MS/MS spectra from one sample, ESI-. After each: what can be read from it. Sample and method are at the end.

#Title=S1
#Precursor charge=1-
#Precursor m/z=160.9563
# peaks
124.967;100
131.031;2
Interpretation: The ion is C6H3Cl2O-. May be an in-source fragment. Some main peaks are unassigned, so the spectrum may be mixed. Elutes at 2856 s. Collision energy 35.

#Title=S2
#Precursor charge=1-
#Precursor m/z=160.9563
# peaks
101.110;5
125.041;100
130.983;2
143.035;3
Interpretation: Tentative composition C6H3Cl2O-. May be an in-source fragment. Some main peaks are unassigned, so the spectrum may be mixed. Elutes at 2858 s. Collision energy 35.

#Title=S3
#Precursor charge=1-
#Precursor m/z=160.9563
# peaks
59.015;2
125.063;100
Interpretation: Tentative composition C6H3Cl2O-. May be an in-source fragment. Some main peaks are unassigned, so the spectrum may be mixed. Elutes at 2860 s. Collision energy 35.

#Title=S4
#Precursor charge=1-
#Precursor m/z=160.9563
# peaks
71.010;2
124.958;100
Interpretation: Reads as inorganic or metal-containing ion. Elutes at 2862 s. Collision energy 35.

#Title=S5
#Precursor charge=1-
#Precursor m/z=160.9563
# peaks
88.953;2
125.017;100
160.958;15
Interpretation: Tentative composition C6H3Cl2O-. May be an in-source fragment. Some main peaks are unassigned, so the spectrum may be mixed. Elutes at 2864 s. Collision energy 35.

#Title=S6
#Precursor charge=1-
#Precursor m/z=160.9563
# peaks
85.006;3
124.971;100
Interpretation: Tentative composition C6H3Cl2O-. May be an in-source fragment. Some main peaks are unassigned, so the spectrum may be mixed. Elutes at 2865 s. Collision energy 35.

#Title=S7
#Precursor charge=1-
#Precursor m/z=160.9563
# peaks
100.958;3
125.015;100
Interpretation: Tentative composition C6H3Cl2O-. May be an in-source fragment. Some main peaks are unassigned, so the spectrum may be mixed. Elutes at 2867 s. Collision energy 35.

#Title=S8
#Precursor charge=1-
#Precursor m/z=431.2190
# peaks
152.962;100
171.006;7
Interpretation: Tentative composition C21H36O7P-. A better scan would help confirm this. Some main peaks are unassigned, so the spectrum may be mixed. Elutes at 2867 s. Collision energy 35.

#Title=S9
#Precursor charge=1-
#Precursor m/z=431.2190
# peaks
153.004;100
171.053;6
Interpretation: Tentative composition C21H36O7P-. A better scan would help confirm this. Elutes at 2869 s. Collision energy 35.

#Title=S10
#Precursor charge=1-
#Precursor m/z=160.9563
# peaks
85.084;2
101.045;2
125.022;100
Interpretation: Tentative composition C6H3Cl2O-. May be an in-source fragment. Some main peaks are unassigned, so the spectrum may be mixed. Elutes at 2869 s. Collision energy 35.

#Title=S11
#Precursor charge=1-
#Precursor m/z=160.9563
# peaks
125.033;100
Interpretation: Tentative composition C6H3Cl2O-. May be an in-source fragment. Some main peaks are unassigned, so the spectrum may be mixed. Elutes at 2871 s. Collision energy 35.

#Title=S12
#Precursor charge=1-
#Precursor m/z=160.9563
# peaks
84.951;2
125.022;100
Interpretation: Tentative composition C6H3Cl2O-. May be an in-source fragment. Some main peaks are unassigned, so the spectrum may be mixed. Elutes at 2874 s. Collision energy 35.

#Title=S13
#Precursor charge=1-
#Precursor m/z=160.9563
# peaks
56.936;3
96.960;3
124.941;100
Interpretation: Reads as inorganic or metal-containing ion. Elutes at 2876 s. Collision energy 35.

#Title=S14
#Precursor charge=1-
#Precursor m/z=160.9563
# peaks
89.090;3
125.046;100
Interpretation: Tentative composition C6H3Cl2O-. May be an in-source fragment. Some main peaks are unassigned, so the spectrum may be mixed. Elutes at 2878 s. Collision energy 35.

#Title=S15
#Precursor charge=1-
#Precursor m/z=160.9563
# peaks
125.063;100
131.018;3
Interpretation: Tentative composition C6H3Cl2O-. May be an in-source fragment. Some main peaks are unassigned, so the spectrum may be mixed. Elutes at 2879 s. Collision energy 35.

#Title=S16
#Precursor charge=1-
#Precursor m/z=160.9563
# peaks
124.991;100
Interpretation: Tentative composition C6H3Cl2O-. May be an in-source fragment. Some main peaks are unassigned, so the spectrum may be mixed. Elutes at 2881 s. Collision energy 35.

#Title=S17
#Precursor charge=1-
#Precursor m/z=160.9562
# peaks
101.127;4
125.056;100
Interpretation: The ion is C6H3Cl2O-. May be an in-source fragment. Some main peaks are unassigned, so the spectrum may be mixed. Elutes at 2883 s. Collision energy 35.

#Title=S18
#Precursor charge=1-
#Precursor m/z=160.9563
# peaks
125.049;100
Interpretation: Tentative composition C6H3Cl2O-. May be an in-source fragment. Some main peaks are unassigned, so the spectrum may be mixed. Elutes at 2885 s. Collision energy 35.

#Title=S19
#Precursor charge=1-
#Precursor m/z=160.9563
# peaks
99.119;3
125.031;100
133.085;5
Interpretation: The ion is C6H3Cl2O-. May be an in-source fragment. Some main peaks are unassigned, so the spectrum may be mixed. Elutes at 2886 s. Collision energy 35.

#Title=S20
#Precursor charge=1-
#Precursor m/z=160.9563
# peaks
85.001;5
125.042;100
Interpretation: The ion is C6H3Cl2O-. May be an in-source fragment. Some main peaks are unassigned, so the spectrum may be mixed. Elutes at 2888 s. Collision energy 35.

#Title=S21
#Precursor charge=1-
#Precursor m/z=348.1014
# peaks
207.098;100 "C11H15N2S- (loss of C5H3NO4)"
304.087;91
Interpretation: Tentatively Ampicillin, CC1(C)SC2C(NC(=O)C(N)c3ccccc3)C(=O)N2C1C(=O)O or a related isomer (C16H19N3O4S, [M-H]-). A better scan would help confirm this. Elutes at 2888 s. Collision energy 35.
Possible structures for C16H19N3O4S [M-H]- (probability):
- 0.56 Ampicillin, CC1(C)SC2C(NC(=O)C(N)c3ccccc3)C(=O)N2C1C(=O)O
- 0.03 CC1(C)SC2CN(NC(=O)Cc3ccccc3)C(=O)N2C1C(=O)O
- 0.03 CC1(C(=O)O)CSC2C(NC(=O)C(N)c3ccccc3)C(=O)N2C1
- 0.38 not listed

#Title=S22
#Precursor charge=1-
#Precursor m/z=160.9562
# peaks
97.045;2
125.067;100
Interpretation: The ion is C6H3Cl2O-. May be an in-source fragment. Some main peaks are unassigned, so the spectrum may be mixed. Elutes at 2890 s. Collision energy 35.

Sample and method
Listed for the study as a whole: Jatropha curcas, blank sample
MS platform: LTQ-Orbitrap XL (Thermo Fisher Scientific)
Sample metadata: isolate: KDRI2022_SE15_JC0002; dev stage: stage 2; organism: Jatropha curcas
Project: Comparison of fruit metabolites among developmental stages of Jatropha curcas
